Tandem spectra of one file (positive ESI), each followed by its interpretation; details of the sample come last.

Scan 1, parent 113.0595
{113.059, 100} C6H9O2+ precursor
{69.033, 62} C4H5O+ loss of C2H4O
{96.081, 5}
{70.029, 5}
{79.054, 4}
{69.070, 3} C5H9+ loss of CO2
{67.054, 3} C5H7+ loss of CH2O2
{96.008, 2}
{68.050, 2}
{70.037, 2}
Identity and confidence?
[M+H-H2O]+ of C6H10O3; best candidate, uncertain: (Hydroxyethyl)methacrylate, C=C(C)C(=O)OCCO. (p = 0.67). RT = 461 s.
Structure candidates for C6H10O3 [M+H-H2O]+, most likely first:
0.67 (Hydroxyethyl)methacrylate, C=C(C)C(=O)OCCO
0.33 other

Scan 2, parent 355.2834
{81.070, 100} C6H9+
{95.085, 95} C7H11+
{263.237, 91} C18H31O+ loss of C3H8O3
{245.226, 81} C18H29+ loss of C3H10O4
{109.101, 69} C8H13+
{67.054, 51} C5H7+
{123.117, 48} C9H15+
{337.272, 45} C21H37O3+ loss of H2O
{121.101, 42}
{83.085, 36} C6H11+
{69.070, 33} C5H9+
{355.282, 32} C21H39O4+ precursor
{97.101, 30} C7H13+
{135.117, 30} C10H15+
Annotation?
Ion C21H39O4+, likely [M+H]+ of C21H38O4; structure open. (p = 0.97). RT = 462 s

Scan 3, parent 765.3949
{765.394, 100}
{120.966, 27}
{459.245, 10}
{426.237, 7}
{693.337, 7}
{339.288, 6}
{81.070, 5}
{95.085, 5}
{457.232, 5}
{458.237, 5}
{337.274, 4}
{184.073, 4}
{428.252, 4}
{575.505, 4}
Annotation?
By mass alone: 95.085 C7H11+, 81.070 C6H9+. RT = 464 s

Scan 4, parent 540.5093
{170.154, 100} C10H20NO+
{540.509, 82} C32H66N3O3+ precursor
{149.074, 9}
{411.303, 9}
{354.336, 6} C22H44NO2+ loss of C10H22N2O
{171.157, 5}
{113.096, 5} C7H13O+
{523.357, 4}
{340.320, 4} C21H42NO2+
{334.273, 3}
What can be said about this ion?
Tentative composition C32H66N3O3+. (p = 0.61). RT = 465 s

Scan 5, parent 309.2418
{277.216, 100} C18H29O2+ loss of CH4O
{93.070, 39} C7H9+
{81.070, 37} C6H9+
{151.112, 37} C10H15O+ loss of C9H18O2
{67.054, 32} C5H7+
{107.085, 32} C8H11+
{95.085, 27} C7H11+
{69.070, 27} C5H9+
{161.132, 26} C12H17+ loss of C7H16O3
{133.101, 26} C10H13+ loss of C9H20O3
{121.101, 25}
{147.117, 23} C11H15+ loss of C8H18O3
{105.070, 22} C8H9+
{79.054, 22} C6H7+
What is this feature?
Probably FA 18:3;O methyl ester, C19H32O3, as [M+H]+. (p = 0.75). RT = 466 s

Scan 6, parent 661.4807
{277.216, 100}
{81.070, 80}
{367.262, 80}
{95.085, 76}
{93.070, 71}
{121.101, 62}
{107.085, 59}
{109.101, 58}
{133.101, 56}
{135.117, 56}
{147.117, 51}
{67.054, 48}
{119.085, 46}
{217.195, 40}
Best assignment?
Formula candidates: C43H65O5+ (100% of fragment height). If right, neutral C43H64O5, [M+H]+. Under C43H65O5+: fragments: 367.262 C25H35O2+, 277.216 C18H29O2+, 217.195 C16H25+, 147.117 C11H15+, 135.117 C10H15+, 133.101 C10H13+, 119.085 C9H11+, 109.101 C8H13+, 107.085 C8H11+, 95.085 C7H11+, 93.070 C7H9+, 81.070 C6H9+, 67.054 C5H7+. RT = 468 s

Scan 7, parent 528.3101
{422.268, 100} C27H36NO3+ loss of C7H6O
{135.117, 89} C10H15+
{107.049, 72} C7H7O+
{281.226, 52} C21H29+
{297.257, 47} C22H33+
{175.148, 43} C13H19+
{137.132, 42} C10H17+
{377.246, 41} C26H33O2+ loss of C8H9NO2
{323.236, 35} C23H31O+
{109.101, 29} C8H13+
{295.241, 28} C22H31+
{147.117, 28} C11H15+
{528.310, 27} C34H42NO4+ precursor
{126.018, 26} C5H4NO3+
What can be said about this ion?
Ion C34H42NO4+, likely [M+H]+ of C34H41NO4; structure open. (p = 0.88). RT = 468 s.
Structure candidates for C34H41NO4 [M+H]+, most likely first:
0.17 Phomapyrrolidone B, CC1=CC2(C)C(=C(C)C3C4CC(C)CC(C)C4C4Oc5ccc(cc5)CC5C(O)=NC(=O)C5C(=O)C2C43)C1C
0.11 CC1=CC2(C)C(=C(C)C3C4CC(C)CC(C)C4C4Oc5ccc(cc5)CC5(O)C=C(C(=O)C2C43)C(O)=N5)C1C
0.04 C=CC(C)=CC1(C)C=C(C)C2C3CC(C)CC(C)C3C3Oc4ccc(cc4)CC4C(=O)NC(=O)C4C(=O)C1C32
0.68 other

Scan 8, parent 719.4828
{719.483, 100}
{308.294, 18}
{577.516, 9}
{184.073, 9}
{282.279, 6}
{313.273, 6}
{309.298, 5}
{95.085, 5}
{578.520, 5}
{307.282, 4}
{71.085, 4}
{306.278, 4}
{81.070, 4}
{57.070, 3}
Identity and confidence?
By mass alone: 95.085 C7H11+, 81.070 C6H9+, 71.085 C5H11+, 57.070 C4H9+. RT = 469 s

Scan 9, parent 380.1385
{380.139, 100} C24H18N3O2+ precursor
{132.081, 99} C9H10N+
{72.081, 62}
{118.086, 54}
{91.054, 46} C7H7+
{323.117, 14} C22H15N2O+ loss of C2H3NO
{69.070, 7}
{133.084, 5}
{95.085, 5}
{81.070, 5} C6H9+
{55.055, 4} C4H7+
{334.310, 4}
Which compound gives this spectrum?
[M+H]+ of C24H17N3O2; best candidate, uncertain: Benzomalvin B, CN1C(=O)c2ccccc2-n2c(nc3ccccc3c2=O)C1=Cc1ccccc1. Likely class: Pyrimidodiazepines. (p = 0.59). RT = 470 s.
Structure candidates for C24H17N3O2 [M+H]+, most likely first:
0.59 Benzomalvin B, CN1C(=O)c2ccccc2-n2c(nc3ccccc3c2=O)C1=Cc1ccccc1
0.41 other

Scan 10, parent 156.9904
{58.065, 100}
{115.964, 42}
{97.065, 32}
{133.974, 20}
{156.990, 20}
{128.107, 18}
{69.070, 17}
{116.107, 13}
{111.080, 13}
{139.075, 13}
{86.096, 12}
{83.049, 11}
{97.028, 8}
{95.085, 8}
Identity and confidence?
No annotation. RT = 471 s

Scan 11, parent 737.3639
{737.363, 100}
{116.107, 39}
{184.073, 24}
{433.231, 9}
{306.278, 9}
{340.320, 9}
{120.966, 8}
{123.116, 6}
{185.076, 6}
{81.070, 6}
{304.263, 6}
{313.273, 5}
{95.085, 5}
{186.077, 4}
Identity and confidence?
By mass alone: 123.116 C9H15+, 116.107 C6H14NO+, 95.085 C7H11+, 81.070 C6H9+. RT = 472 s

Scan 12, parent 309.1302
{309.130, 100} C14H22NaO6+ precursor
{93.070, 8} C7H9+
{277.216, 6}
{81.070, 6} C6H9+
{67.054, 5} C5H7+
{95.085, 5} C7H11+
{119.085, 4} C9H11+ loss of C5H11NaO6
{133.101, 4} C10H13+ loss of C4H9NaO6
{107.085, 4} C8H11+
{83.085, 4} C6H11+
{69.070, 4} C5H9+
{147.117, 4} C11H15+ loss of C3H7NaO6
{217.194, 4}
{105.070, 4} C8H9+
Which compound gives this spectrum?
Tentative composition C14H22NaO6+. This scan alone may not settle the call. (p = 0.73). RT = 474 s

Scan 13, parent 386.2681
{214.107, 100}
{386.268, 82} C24H36NO3+ precursor
{368.258, 55} C24H34NO2+ loss of H2O
{170.117, 44} C9H16NO2+
{173.132, 32} C13H17+
{181.049, 29}
{196.133, 27} C11H18NO2+ loss of C13H18O
{109.065, 19} C7H9O+
{191.179, 17} C14H23+ loss of C10H13NO3
{175.148, 11} C13H19+
{196.096, 10} C10H14NO3+ loss of C14H22
{95.085, 10} C7H11+
{369.261, 9}
{199.148, 9} C15H19+ loss of C9H17NO3
Which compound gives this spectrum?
Ion C24H36NO3+, likely [M+H]+ of C24H35NO3; structure open. (p = 0.89). RT = 475 s

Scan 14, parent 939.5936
{481.291, 100} C28H42NaO5+
{355.223, 19} C21H32NaO3+
{482.295, 13}
Which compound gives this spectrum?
Ion C56H84NaO10+, likely [2M+Na]+ of C28H42O5; structure open. Likely class: Prenol lipids. This ion alone may not settle the call. (p = 0.89). RT = 478 s

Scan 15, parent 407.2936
{407.292, 100} C28H39O2+ precursor
{154.050, 42}
{210.112, 32}
{284.176, 25} C19H24O2+•
{99.080, 12} C6H11O+
{267.174, 10} C19H23O+ loss of C9H16O
{123.117, 9} C9H15+
{389.283, 9} C28H37O+ loss of H2O
{213.127, 9} C15H17O+ loss of C13H22O
{107.085, 8} C8H11+
{241.158, 8} C17H21O+ loss of C11H18O
{81.070, 7} C6H9+
{69.070, 7} C5H9+
{283.169, 7} C19H23O2+ loss of C9H16
Annotation?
The ion is C28H39O2+. Likely class: Steroids and steroid derivatives. This scan alone may not settle the call. (p = 0.93). RT = 480 s

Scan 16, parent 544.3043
{544.304, 100} C34H42NO5+ precursor
{434.195, 96} C26H28NO5+ loss of C8H14
{135.117, 91} C10H15+
{107.049, 38} C7H7O+
{147.116, 28} C11H15+
{295.241, 27} C22H31+
{526.293, 26} C34H40NO4+ loss of H2O
{281.226, 24} C21H29+
{173.132, 24} C13H17+
{109.101, 21} C8H13+
{175.148, 20} C13H19+
{185.132, 19} C14H17+
{323.236, 18} C23H31O+
{121.101, 15}
Best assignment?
Tentatively Phomapyrrolidone C, CC1=CC2(C)C(=C(C)C3C4CC(C)CC(C)C4C4Oc5ccc(cc5)CC5(O)N=C(O)C6(OC56)C(=O)C2C43)C1C or a related isomer (C34H41NO5, [M+H]+). (p = 0.50). RT = 480 s.
Structure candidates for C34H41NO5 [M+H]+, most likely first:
0.26 Phomapyrrolidone C, CC1=CC2(C)C(=C(C)C3C4CC(C)CC(C)C4C4Oc5ccc(cc5)CC5(O)N=C(O)C6(OC56)C(=O)C2C43)C1C
0.74 other

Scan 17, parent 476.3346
{315.231, 100} C21H31O2+ loss of C7H15NO3
{304.263, 58} C20H34NO+ loss of C8H12O4
{333.242, 32} C21H33O3+ loss of C7H13NO2
{149.132, 30} C11H17+
{69.070, 29} C5H9+
{95.085, 29} C7H11+
{195.100, 20}
{191.106, 19} C12H15O2+
{83.085, 18} C6H11+
{81.070, 18} C6H9+
{109.101, 15} C8H13+
{67.054, 14} C5H7+
{325.274, 14} C20H37O3+ loss of C8H9NO2
{107.085, 14} C8H11+
Best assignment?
Tentative composition C28H46NO5+. (p = 0.89). RT = 481 s

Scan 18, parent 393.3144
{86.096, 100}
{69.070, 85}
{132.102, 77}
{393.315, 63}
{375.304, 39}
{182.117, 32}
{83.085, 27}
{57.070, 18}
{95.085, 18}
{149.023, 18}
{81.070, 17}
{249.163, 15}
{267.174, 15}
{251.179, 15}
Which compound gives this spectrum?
Mass differences fit H2O to 375.304. By mass alone: 132.102 C6H14NO2+, 95.085 C7H11+, 86.096 C5H12N+, 83.085 C6H11+, 81.070 C6H9+, 69.070 C5H9+, 57.070 C4H9+. RT = 482 s

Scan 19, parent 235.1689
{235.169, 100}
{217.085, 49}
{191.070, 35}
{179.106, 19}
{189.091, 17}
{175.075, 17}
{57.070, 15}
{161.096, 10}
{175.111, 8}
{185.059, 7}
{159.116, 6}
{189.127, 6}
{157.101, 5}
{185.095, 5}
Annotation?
Ion C15H23O2+, likely [M+H]+ of C15H22O2; structure open. RT = 483 s

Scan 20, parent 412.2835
{214.107, 100}
{182.117, 73} C10H16NO2+
{412.283, 53} C26H38NO3+ precursor
{394.273, 23} C26H36NO2+ loss of H2O
{170.117, 17} C9H16NO2+
{213.163, 14} C16H21+ loss of C10H17NO3
{69.070, 14} C5H9+
{225.163, 11} C17H21+ loss of C9H17NO3
{196.096, 10} C10H14NO3+
{231.174, 10} C16H23O+ loss of C10H15NO2
{143.085, 9} C11H11+
{217.194, 9} C16H25+ loss of C10H13NO3
{196.133, 8} C11H18NO2+
{384.289, 8} C25H38NO2+ loss of CO
Best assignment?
The ion is C26H38NO3+. Likely class: Prenol lipids. (p = 0.99). RT = 483 s

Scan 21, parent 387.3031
{149.074, 100} C5H13N2OS+
{310.273, 81} C19H36NO2+ loss of C2H7NS
{387.306, 47} C21H43N2O2S+ precursor
{102.037, 23} C4H8NS+
{132.048, 23} C5H10NOS+
{72.044, 20} C3H6NO+
{239.236, 20} C16H31O+ loss of C5H12N2OS
{131.064, 20} C5H11N2S+
{214.107, 18}
{78.037, 14} C2H8NS+
{311.277, 11}
{95.085, 11} C7H11+
{57.070, 10} C4H9+
{71.085, 10} C5H11+
Annotation?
Ion C21H43N2O2S+, likely [M+H]+ of C21H42N2O2S; structure open. (p = 0.81). RT = 486 s.
Structure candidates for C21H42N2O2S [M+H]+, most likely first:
0.14 CCCCCCCCCCCCCCCC(=O)NCCC(=O)NCCS (in silico)
0.86 other

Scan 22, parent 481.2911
{481.291, 100} C28H42NaO5+ precursor
{355.223, 30} C21H32NaO3+ loss of C7H10O2
{356.227, 3}
{396.250, 2}
What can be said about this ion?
Ion C28H42NaO5+, likely [M+Na]+ of C28H42O5; structure open. (p = 0.84). RT = 486 s.
Structure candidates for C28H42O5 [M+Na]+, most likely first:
0.30 Chaxine B, CC(C)C(C)C=CC(C)C1CCC2C(=CC(=O)OC3(C)CCC(O)CC3=O)C(=O)CCC21C
0.05 CC(C)C(C)C=CC(C)C1CCC2C(=CC(=O)OC3CCC(C)(O)C(=O)C3)C(=O)CCC21C
0.65 other

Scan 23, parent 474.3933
{69.070, 100} C5H9+
{411.327, 45}
{273.058, 41}
{83.085, 39} C6H11+
{229.068, 35}
{135.080, 34} C9H11O+
{81.070, 32} C6H9+
{95.085, 31} C7H11+
{125.132, 25} C9H17+
{191.107, 22} C12H15O2+
{283.240, 22}
{195.099, 22}
{434.268, 20}
{107.085, 19} C8H11+
Identity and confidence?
Ion C30H52NO3+, likely [M+NH4]+ of C30H48O3; structure open. (p = 0.76). RT = 487 s

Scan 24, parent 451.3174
{451.317, 100} C28H44NaO3+ precursor
{89.060, 12}
{133.086, 6}
{150.065, 6}
{435.368, 3}
{71.085, 3} C5H11+
{57.070, 3} C4H9+
{239.149, 3}
{324.241, 3} C21H33NaO+•
{311.293, 3} C20H39O2+ loss of C8H5NaO
{149.057, 3} C7H10NaO2+
{69.070, 2} C5H9+
{85.101, 2} C6H13+
{368.352, 2}
What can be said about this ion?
Ion C28H44NaO3+, likely [M+Na]+ of C28H44O3; structure open. (p = 0.78). RT = 487 s

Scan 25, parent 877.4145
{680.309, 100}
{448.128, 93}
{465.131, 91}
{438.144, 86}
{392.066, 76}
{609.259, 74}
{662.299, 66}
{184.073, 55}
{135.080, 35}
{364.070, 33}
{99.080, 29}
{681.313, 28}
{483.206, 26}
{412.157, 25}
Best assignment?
By mass alone: 135.080 C9H11O+, 99.080 C6H11O+. RT = 487 s

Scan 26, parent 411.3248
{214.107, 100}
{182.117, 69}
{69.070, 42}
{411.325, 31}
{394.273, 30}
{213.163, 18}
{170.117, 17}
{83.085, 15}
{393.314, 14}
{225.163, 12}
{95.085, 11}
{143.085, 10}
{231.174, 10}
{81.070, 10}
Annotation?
The ion is C28H43O2+. This scan alone may not settle the call. Much of the strong signal is not assigned to this ion. RT = 488 s

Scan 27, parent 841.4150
{841.415, 100} C40H66NaO17+ precursor
{99.080, 39} C6H11O+
{71.085, 35} C5H11+
{127.039, 25} C6H7O3+
{109.028, 14} C6H5O2+
{725.333, 12} C34H54NaO15+ loss of C6H12O2
{781.393, 10}
{97.028, 5} C5H5O2+
{81.033, 5} C5H5O+
{184.073, 5} C9H12O4+•
{187.060, 5} C8H11O5+
{145.049, 4} C6H9O4+
{441.208, 4} C20H34NaO9+
{423.198, 4} C20H32NaO8+
Identity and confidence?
Tentative composition C40H66NaO17+. (p = 0.64). RT = 488 s

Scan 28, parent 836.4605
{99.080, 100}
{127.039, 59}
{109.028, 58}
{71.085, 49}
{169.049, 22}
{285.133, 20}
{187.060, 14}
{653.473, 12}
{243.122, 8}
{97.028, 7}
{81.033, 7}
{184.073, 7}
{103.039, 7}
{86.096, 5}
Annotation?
By mass alone: 169.049 C8H9O4+, 127.039 C6H7O3+, 109.028 C6H5O2+, 103.039 C4H7O3+, 99.080 C6H11O+, 97.028 C5H5O2+, 86.096 C5H12N+, 81.033 C5H5O+, 71.085 C5H11+. RT = 488 s

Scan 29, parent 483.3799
{483.380, 100} C30H52NaO3+ precursor
{453.370, 32} C29H50NaO2+ loss of CH2O
{454.373, 5}
{357.239, 4} C21H34NaO3+ loss of C9H18
What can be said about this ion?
The ion is C30H52NaO3+. Likely class: Prenol lipids. This scan alone may not settle the call. (p = 0.90). RT = 489 s.
Structure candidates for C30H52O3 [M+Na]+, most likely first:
0.29 Protopanaxadiol, CC(C)=CCCC(C)(O)C1CCC2(C)C1C(O)CC1C3(C)CCC(O)C(C)(C)C3CCC12C
0.03 Panaxadiol, CC1(C)CCCC(C)(C2CCC3(C)C2C(O)CC2C4(C)CCC(O)C(C)(C)C4CCC23C)O1
0.68 other

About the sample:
Organism or sample type: Alternaria
MS platform: Q Exactive
Method: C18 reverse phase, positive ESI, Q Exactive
Material: fungal culture extract
Time: 3 weeks
Extract: ethyl acetate
Study: Chemical and Genetic Fungal Diversity
